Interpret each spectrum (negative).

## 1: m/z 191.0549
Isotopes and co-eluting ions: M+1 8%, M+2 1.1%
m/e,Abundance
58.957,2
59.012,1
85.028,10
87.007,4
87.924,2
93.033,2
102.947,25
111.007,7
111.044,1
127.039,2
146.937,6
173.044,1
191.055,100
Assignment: Composition C7H11O6-; not identified further. Elutes at 11.4 min. Collision energy 30.

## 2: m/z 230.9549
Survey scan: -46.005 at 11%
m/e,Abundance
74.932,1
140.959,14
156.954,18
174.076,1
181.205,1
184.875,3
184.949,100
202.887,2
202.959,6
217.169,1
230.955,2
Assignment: Reads as inorganic or metal-containing ion. (p = 0.80). Elutes at 11.3 min. Collision energy 30.

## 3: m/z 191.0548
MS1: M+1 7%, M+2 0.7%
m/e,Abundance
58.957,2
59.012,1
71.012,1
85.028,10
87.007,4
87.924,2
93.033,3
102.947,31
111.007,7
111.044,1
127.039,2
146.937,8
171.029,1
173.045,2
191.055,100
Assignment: Composition C7H11O6-; not identified further. Elutes at 11.4 min. Collision energy 30.

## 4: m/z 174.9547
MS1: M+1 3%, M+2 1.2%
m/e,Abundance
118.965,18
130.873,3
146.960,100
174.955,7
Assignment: Likely calcium adduct ion: CaC3H3O6-. (p = 0.89). Elutes at 11.4 min. Collision energy 30.

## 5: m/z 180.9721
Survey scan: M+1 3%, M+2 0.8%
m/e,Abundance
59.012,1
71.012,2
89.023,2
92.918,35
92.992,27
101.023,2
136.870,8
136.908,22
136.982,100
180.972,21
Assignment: Reads as inorganic or metal-containing ion. (p = 0.80). Elutes at 11.3 min. Collision energy 30.

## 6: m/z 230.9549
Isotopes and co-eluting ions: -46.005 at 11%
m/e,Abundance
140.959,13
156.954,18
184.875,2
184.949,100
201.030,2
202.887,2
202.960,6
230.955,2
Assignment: Reads as inorganic or metal-containing ion. (p = 0.80). Elutes at 11.4 min. Collision energy 30.

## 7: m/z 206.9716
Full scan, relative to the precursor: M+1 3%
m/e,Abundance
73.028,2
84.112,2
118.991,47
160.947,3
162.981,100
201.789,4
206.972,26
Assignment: Ion C4F5O4-, likely [M-H]- of C4HF5O4; structure open. (p = 0.75). Elutes at 11.4 min. Collision energy 30.
Peak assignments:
m/z 206.972 C4F5O4- precursor
m/z 162.981 C3F5O2- (loss of CO2)
m/z 118.991 C2F5- (loss of C2O4)
Possible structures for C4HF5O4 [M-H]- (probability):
0.07 2,2,3,3-tetrafluoro-4-fluorooxy-4-oxobutanoic acid, O=C(O)C(F)(F)C(F)(F)C(=O)OF
0.04 O=C(O)OC(=O)C(F)(F)C(F)(F)F (in silico)
0.89 not listed

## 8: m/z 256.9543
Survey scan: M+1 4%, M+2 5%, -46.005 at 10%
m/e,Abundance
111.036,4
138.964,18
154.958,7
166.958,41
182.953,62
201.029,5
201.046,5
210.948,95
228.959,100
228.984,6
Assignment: Reads as inorganic or metal-containing ion. (p = 0.80). Elutes at 11.3 min. Collision energy 30.

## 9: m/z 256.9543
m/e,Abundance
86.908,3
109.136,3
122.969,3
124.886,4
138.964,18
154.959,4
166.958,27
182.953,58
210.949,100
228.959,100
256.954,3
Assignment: Reads as inorganic or metal-containing ion. (p = 0.80). Elutes at 11.4 min. Collision energy 30.

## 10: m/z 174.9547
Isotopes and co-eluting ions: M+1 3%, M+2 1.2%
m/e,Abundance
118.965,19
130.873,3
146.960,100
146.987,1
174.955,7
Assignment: Likely calcium adduct ion: CaC3H3O6-. (p = 0.89). Elutes at 11.3 min. Collision energy 30.

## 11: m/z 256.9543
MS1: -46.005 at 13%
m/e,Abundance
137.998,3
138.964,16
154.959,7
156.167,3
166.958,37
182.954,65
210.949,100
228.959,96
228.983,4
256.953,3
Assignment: Reads as inorganic or metal-containing ion. (p = 0.80). Elutes at 11.4 min. Collision energy 30.

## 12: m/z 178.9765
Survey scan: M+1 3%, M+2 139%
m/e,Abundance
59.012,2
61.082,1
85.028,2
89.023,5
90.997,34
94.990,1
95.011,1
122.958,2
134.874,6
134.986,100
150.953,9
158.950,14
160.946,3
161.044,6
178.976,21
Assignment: Reads as inorganic or metal-containing ion. A better scan would help confirm this. (p = 0.78). Elutes at 11.4 min. Collision energy 30.

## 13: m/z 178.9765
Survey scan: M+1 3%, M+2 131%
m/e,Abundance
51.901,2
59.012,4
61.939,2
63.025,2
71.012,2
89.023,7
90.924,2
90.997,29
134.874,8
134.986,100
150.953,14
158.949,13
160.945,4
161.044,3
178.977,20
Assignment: Reads as inorganic or metal-containing ion. (p = 0.80). Elutes at 11.3 min. Collision energy 30.

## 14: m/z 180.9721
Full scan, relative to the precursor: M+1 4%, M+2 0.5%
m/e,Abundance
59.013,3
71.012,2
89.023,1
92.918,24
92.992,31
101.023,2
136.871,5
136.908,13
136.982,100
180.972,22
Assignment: Reads as inorganic or metal-containing ion. (p = 0.80). Elutes at 11.4 min. Collision energy 30.

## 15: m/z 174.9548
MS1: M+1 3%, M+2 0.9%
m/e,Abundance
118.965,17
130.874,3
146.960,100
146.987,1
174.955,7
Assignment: Likely calcium adduct ion: CaC3H3O6-. (p = 0.89). Elutes at 11.3 min. Collision energy 30.

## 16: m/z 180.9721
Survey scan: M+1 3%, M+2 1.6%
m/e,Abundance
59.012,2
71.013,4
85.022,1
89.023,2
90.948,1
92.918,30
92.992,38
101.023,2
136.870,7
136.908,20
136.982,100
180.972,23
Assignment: Reads as inorganic or metal-containing ion. (p = 0.80). Elutes at 11.4 min. Collision energy 30.

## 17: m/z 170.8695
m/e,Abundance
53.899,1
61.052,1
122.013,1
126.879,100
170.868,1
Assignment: Reads as inorganic or metal-containing ion. (p = 0.65). Elutes at 11.3 min. Collision energy 30.

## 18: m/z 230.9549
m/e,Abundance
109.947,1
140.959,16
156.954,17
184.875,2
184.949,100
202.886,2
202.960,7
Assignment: Reads as inorganic or metal-containing ion. (p = 0.80). Elutes at 11.4 min. Collision energy 30.

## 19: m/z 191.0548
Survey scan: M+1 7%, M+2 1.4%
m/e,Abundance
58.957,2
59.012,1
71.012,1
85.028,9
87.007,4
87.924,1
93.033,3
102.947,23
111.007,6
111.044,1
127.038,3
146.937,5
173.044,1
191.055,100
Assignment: Composition C7H11O6-; not identified further. Elutes at 11.3 min. Collision energy 30.

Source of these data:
Species: Homo sapiens
MS platform: Thermo Q Exactive Plus Orbitrap
Sample metadata: material: jejunum lumen supernatant; time: time point 9; method: HILIC, negative mode; factor: Time point 9
Data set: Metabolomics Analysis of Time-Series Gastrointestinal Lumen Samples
